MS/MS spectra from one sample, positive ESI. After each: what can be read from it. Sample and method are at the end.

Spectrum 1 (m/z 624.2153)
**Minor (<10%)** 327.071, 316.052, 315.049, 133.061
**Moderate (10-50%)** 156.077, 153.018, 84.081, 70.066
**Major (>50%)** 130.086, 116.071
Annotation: By mass alone: 156.077 C6H10N3O2+, 130.086 C6H12NO2+, 116.071 C5H10NO2+, 84.081 C5H10N+, 70.066 C4H8N+. Retention 1.9 min.

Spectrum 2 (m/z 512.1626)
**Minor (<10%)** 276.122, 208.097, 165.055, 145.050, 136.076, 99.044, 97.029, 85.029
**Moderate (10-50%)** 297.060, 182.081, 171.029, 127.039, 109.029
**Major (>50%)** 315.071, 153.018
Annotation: [M+NH4]+ of C19H26O15; a weak lead is 6-O-Galloylsucrose, O=C(OCC1OC(OC2(CO)OC(CO)C(O)C2O)C(O)C(O)C1O)c1cc(O)c(O)c(O)c1 or something close to it. Estimated probability 0.52. Retention 1.9 min.
Chance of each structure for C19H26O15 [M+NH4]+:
- 6-O-Galloylsucrose, O=C(OCC1OC(OC2(CO)OC(CO)C(O)C2O)C(O)C(O)C1O)c1cc(O)c(O)c(O)c1 0.15
- 6a(2)-O-Galloylsucrose, O=C(OCC1OC(CO)(OC2OC(CO)C(O)C(O)C2O)C(O)C1O)c1cc(O)c(O)c(O)c1 0.04
- other 0.81
Peak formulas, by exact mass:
- 315.071 = C13H15O9+
- 276.122 = C15H18NO4+
- 208.097 = C11H14NO3+
- 182.081 = C9H12NO3+
- 171.029 = C7H7O5+
- 165.055 = C9H9O3+
- 153.018 = C7H5O4+
- 145.050 = C6H9O4+
- 127.039 = C6H7O3+
- 109.029 = C6H5O2+
- 99.044 = C5H7O2+
- 97.029 = C5H5O2+
- 85.029 = C4H5O2+

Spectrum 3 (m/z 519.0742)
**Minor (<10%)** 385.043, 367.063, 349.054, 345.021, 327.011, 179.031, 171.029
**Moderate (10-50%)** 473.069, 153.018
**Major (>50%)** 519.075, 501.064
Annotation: [M+Na]+ of C21H20O14; a weak lead is O=C(Oc1cc(C(=O)OC2CC(O)(C(=O)O)CC(O)C2O)cc(O)c1O)c1cc(O)c(O)c(O)c1 or something close to it. Estimated probability 0.51. Retention 2.0 min.
Chance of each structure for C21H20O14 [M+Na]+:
- O=C(Oc1cc(C(=O)OC2CC(O)(C(=O)O)CC(O)C2O)cc(O)c1O)c1cc(O)c(O)c(O)c1 0.16
- O=C(Oc1c(O)cc(C(=O)OC2CC(O)(C(=O)O)CC(O)C2O)cc1O)c1cc(O)c(O)c(O)c1 0.11
- 3,4-di-O-galloylquinic acid, O=C(OC1CC(O)(C(=O)O)CC(O)C1OC(=O)c1cc(O)c(O)c(O)c1)c1cc(O)c(O)c(O)c1 0.05
- O=C(OC1CC(O)(C(=O)O)CC(OC(=O)c2cc(O)c(O)c(O)c2)C1O)c1cc(O)c(O)c(O)c1 0.03
- other 0.65
Peak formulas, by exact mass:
- 519.075 = C21H20NaO14+ (precursor)
- 501.064 = C21H18NaO13+ loss of H2O
- 473.069 = C20H18NaO12+ loss of CH2O2
- 367.063 = C14H16NaO10+
- 345.021 = C14H10NaO9+
- 327.011 = C14H8NaO8+
- 179.031 = C7H8NaO4+
- 171.029 = C7H7O5+
- 153.018 = C7H5O4+

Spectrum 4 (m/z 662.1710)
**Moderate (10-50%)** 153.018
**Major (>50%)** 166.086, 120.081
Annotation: Tentative formulas, best first: C30H32NO16+ (100% of fragment height). Assuming C30H32NO16+: assigned ions: 166.086 C9H12NO2+, 153.018 C7H5O4+. Retention 2.0 min.

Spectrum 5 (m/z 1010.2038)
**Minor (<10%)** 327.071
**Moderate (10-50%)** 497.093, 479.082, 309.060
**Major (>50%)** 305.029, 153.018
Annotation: Ion C42H44NO28+, likely [M+NH4]+ of C42H40O28; structure open. Estimated probability 0.78. Retention 2.1 min.
Peak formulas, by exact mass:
- 497.093 = C21H21O14+
- 479.082 = C21H19O13+
- 327.071 = C14H15O9+
- 309.060 = C14H13O8+
- 305.029 = C14H9O8+
- 153.018 = C7H5O4+

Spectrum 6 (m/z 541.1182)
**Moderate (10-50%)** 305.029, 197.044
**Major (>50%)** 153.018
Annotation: Ion C23H25O15+, likely [M+H]+ of C23H24O15; structure open. Estimated probability 0.86. Retention 2.1 min.
Peak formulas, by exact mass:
- 305.029 = C14H9O8+
- 197.044 = C9H9O5+
- 153.018 = C7H5O4+

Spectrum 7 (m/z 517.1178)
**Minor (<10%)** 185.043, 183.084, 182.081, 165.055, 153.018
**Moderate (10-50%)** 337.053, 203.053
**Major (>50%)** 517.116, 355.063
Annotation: Ion C19H26NaO15+, likely [M+Na]+ of C19H26O15; structure open. Estimated probability 0.79. Retention 2.3 min.
Chance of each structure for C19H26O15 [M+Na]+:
- 2-O-Galloylsucrose, O=C(OC1C(OC2(CO)OC(CO)C(O)C2O)OC(CO)C(O)C1O)c1cc(O)c(O)c(O)c1 0.14
- 1a(2)-O-Galloylsucrose, O=C(OCC1(OC2OC(CO)C(O)C(O)C2O)OC(CO)C(O)C1O)c1cc(O)c(O)c(O)c1 0.11
- 6a(2)-O-Galloylsucrose, O=C(OCC1OC(CO)(OC2OC(CO)C(O)C(O)C2O)C(O)C1O)c1cc(O)c(O)c(O)c1 0.05
- O=C(OC1C(CO)OC(CO)(OC2OC(CO)C(O)C(O)C2O)C1O)c1cc(O)c(O)c(O)c1 0.05
- other 0.65
Peak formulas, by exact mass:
- 517.116 = C19H26NaO15+ (precursor)
- 355.063 = C13H16NaO10+
- 337.053 = C13H14NaO9+
- 203.053 = C6H12NaO6+
- 185.043 = C6H10NaO5+
- 165.055 = C9H9O3+
- 153.018 = C7H5O4+

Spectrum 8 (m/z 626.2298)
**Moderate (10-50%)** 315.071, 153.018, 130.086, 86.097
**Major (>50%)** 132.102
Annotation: Tentative formulas, best first: C25H40NO17+ (90% of fragment height). Assuming C25H40NO17+: fragments: 315.071 C13H15O9+, 153.018 C7H5O4+. Retention 2.3 min.

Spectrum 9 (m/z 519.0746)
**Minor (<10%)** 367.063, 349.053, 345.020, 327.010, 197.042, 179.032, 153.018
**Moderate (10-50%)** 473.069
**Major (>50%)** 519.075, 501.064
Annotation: [M+Na]+ of C21H20O14; a weak lead is O=C(Oc1cc(C(=O)OC2CC(O)(C(=O)O)CC(O)C2O)cc(O)c1O)c1cc(O)c(O)c(O)c1 or something close to it. Estimated probability 0.51. Retention 2.5 min.
Chance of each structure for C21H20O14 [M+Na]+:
- O=C(Oc1cc(C(=O)OC2CC(O)(C(=O)O)CC(O)C2O)cc(O)c1O)c1cc(O)c(O)c(O)c1 0.16
- O=C(Oc1c(O)cc(C(=O)OC2CC(O)(C(=O)O)CC(O)C2O)cc1O)c1cc(O)c(O)c(O)c1 0.11
- 3,4-di-O-galloylquinic acid, O=C(OC1CC(O)(C(=O)O)CC(O)C1OC(=O)c1cc(O)c(O)c(O)c1)c1cc(O)c(O)c(O)c1 0.05
- O=C(OC1CC(O)(C(=O)O)CC(OC(=O)c2cc(O)c(O)c(O)c2)C1O)c1cc(O)c(O)c(O)c1 0.03
- other 0.65
Peak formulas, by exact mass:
- 519.075 = C21H20NaO14+ (precursor)
- 501.064 = C21H18NaO13+ loss of H2O
- 473.069 = C20H18NaO12+ loss of CH2O2
- 367.063 = C14H16NaO10+
- 349.053 = C14H14NaO9+
- 327.010 = C14H8NaO8+
- 197.042 = C7H10NaO5+
- 179.032 = C7H8NaO4+
- 153.018 = C7H5O4+

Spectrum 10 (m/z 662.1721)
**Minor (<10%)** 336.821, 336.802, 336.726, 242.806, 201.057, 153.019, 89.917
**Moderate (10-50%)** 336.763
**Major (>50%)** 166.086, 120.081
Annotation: Tentative formulas, best first: C30H32NO16+ (58% of fragment height). Assuming C30H32NO16+: assigned ions: 166.086 C9H12NO2+, 153.019 C7H5O4+. Retention 2.7 min.

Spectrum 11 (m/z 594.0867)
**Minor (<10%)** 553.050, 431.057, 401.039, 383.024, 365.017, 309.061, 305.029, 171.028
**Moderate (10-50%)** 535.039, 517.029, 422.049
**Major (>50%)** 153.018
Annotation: Tentative formulas, best first: C28H20NO14+ (87% of fragment height). Retention 3.0 min.

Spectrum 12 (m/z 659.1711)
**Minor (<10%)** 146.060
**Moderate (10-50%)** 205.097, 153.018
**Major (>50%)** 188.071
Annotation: Tentative formulas, best first: C30H31N2O15+ (76% of fragment height). Retention 3.4 min.

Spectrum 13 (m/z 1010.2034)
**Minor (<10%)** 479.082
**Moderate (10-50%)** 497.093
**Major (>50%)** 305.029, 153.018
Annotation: Ion C42H44NO28+, likely [M+NH4]+ of C42H40O28; structure open. Estimated probability 0.78. Retention 3.5 min.
Peak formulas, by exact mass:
- 497.093 = C21H21O14+
- 479.082 = C21H19O13+
- 305.029 = C14H9O8+
- 153.018 = C7H5O4+

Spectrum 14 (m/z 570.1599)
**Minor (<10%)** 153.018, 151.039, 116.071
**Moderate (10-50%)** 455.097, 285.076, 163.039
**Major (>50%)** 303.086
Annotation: Tentative composition C28H28NO12+. Estimated probability 0.51. Retention 4.0 min.
Peak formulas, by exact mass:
- 455.097 = C23H19O10+
- 303.086 = C16H15O6+
- 285.076 = C16H13O5+
- 163.039 = C9H7O3+
- 153.018 = C7H5O4+
- 151.039 = C8H7O3+
- 116.071 = C5H10NO2+

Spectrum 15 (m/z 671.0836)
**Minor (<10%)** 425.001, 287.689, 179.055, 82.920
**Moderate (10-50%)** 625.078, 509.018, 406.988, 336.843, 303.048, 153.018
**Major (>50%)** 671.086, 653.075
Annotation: Ion C28H24NaO18+, likely [M+Na]+ of C28H24O18; structure open. A better scan would help confirm this. Estimated probability 0.90. Retention 4.1 min.
Peak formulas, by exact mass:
- 671.086 = C28H24NaO18+ (precursor)
- 653.075 = C28H22NaO17+ loss of H2O
- 625.078 = C27H22NaO16+ loss of CH2O2
- 425.001 = C16H9O14+
- 303.048 = C13H12NaO7+
- 179.055 = C6H11O6+
- 153.018 = C7H5O4+

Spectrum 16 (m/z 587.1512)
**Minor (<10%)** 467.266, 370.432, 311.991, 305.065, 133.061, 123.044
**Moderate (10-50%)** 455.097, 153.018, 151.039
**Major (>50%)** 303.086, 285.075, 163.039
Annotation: Tentative formulas, best first: C27H27N2O13+ (80% of fragment height). By mass alone: 123.044 C7H7O2+. Retention 4.2 min.

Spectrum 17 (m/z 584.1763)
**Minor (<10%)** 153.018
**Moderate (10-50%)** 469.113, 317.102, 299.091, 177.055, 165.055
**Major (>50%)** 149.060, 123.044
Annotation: Tentative formulas, best first: C29H30NO12+ (100% of fragment height). Assuming C29H30NO12+: peaks explained: 469.113 C24H21O10+, 317.102 C17H17O6+, 299.091 C17H15O5+, 177.055 C10H9O3+, 165.055 C9H9O3+, 153.018 C7H5O4+, 149.060 C9H9O2+, 123.044 C7H7O2+. Retention 4.3 min.

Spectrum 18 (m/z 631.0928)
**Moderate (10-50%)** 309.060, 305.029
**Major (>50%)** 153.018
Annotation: Ion C28H23O17+, likely [M+H]+ of C28H22O17; structure open. Class: Depsides and depsidones. Estimated probability 0.76. Retention 4.3 min.
Peak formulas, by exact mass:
- 309.060 = C14H13O8+
- 305.029 = C14H9O8+
- 153.018 = C7H5O4+

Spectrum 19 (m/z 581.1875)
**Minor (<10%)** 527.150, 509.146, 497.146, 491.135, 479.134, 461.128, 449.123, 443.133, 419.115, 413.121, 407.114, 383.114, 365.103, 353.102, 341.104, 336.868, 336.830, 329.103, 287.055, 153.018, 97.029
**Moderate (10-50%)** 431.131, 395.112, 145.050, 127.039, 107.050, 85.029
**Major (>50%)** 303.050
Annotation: Tentative composition C27H33O14+. Estimated probability 0.78. Retention 4.5 min.
Peak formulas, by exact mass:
- 509.146 = C27H25O10+ loss of H8O4
- 497.146 = C26H25O10+ loss of CH8O4
- 491.135 = C27H23O9+ loss of H10O5
- 479.134 = C26H23O9+
- 461.128 = C19H25O13+
- 449.123 = C25H21O8+
- 443.133 = C23H23O9+
- 383.114 = C21H19O7+
- 353.102 = C20H17O6+
- 341.104 = C19H17O6+
- 329.103 = C18H17O6+
- 303.050 = C15H11O7+
- 287.055 = C15H11O6+
- 153.018 = C7H5O4+
- 145.050 = C6H9O4+
- 127.039 = C6H7O3+
- 107.050 = C7H7O+
- 97.029 = C5H5O2+
- 85.029 = C4H5O2+

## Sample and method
Organism: Hoffmannseggia drepanocarpa
Mass spectrometer: Orbitrap Fusion
Sample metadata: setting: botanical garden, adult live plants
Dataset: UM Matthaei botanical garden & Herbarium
